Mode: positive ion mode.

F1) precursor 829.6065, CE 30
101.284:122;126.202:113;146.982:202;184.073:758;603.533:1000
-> Tentative composition C45H86N2O9P+. Retention time: 13.7 min.
Assigned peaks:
  603.533 C39H71O4+
  184.073 C5H15NO4P+

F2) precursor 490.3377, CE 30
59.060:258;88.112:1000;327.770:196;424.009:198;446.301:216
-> Small ions: 88.112 C5H14N+, 59.060 C2H7N2+. The spectrum may be mixed. Retention time: 13.5 min.

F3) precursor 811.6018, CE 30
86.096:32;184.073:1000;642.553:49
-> C46H85NO8P+; most likely C46H84NO8P as [M+H]+. No structure assigned. Likely class: Glycerophospholipids. The selected precursor is its M+1 isotope peak. Confidence 0.81. Retention time: 14.2 min.

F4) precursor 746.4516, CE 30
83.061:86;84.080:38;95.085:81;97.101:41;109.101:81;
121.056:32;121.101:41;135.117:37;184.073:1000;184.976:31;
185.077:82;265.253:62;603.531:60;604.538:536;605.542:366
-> Small ions: 109.101 C8H13+, 95.085 C7H11+, 83.061 C4H7N2+. Retention time: 14.2 min.

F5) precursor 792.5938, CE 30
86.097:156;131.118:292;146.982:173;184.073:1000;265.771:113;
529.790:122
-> Small ions: 131.118 C6H15N2O+, 86.097 C5H12N+. The spectrum may be mixed. Retention time: 14.1 min.

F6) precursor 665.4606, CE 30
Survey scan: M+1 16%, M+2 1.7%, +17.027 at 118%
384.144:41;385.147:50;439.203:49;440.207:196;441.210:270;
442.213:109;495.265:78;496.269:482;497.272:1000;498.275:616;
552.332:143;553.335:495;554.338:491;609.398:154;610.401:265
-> Tentative composition C42H64O4P+. The selected precursor is its M+2 isotope peak. Retention time: 14.2 min.

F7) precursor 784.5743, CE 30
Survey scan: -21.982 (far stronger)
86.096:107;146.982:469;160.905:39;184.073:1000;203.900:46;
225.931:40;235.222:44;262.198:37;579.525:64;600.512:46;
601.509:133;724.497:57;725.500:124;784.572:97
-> Tentative composition C42H82NNaO8P+. The selected precursor is its M+2 isotope peak. Confidence 0.77. Retention time: 13.1 min.

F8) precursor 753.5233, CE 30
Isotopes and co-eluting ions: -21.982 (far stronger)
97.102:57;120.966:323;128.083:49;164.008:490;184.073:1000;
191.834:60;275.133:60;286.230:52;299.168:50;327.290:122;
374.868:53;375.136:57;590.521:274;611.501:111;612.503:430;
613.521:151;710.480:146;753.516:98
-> Tentative composition C40H76NNaO8P+. The selected precursor is its M+1 isotope peak. Confidence 0.79. Retention time: 12.9 min.

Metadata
Organism or sample type: Caenorhabditis elegans
Mass spectrometer: Thermo Orbitrap ID-X Tribrid
Genotype: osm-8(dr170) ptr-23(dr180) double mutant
Time: day 1 adult
Medium: NGM plates with OP50, 51 mM NaCl
Material: whole worms (day 1 adults)
Method: positive mode lipidomics, C18
Sample: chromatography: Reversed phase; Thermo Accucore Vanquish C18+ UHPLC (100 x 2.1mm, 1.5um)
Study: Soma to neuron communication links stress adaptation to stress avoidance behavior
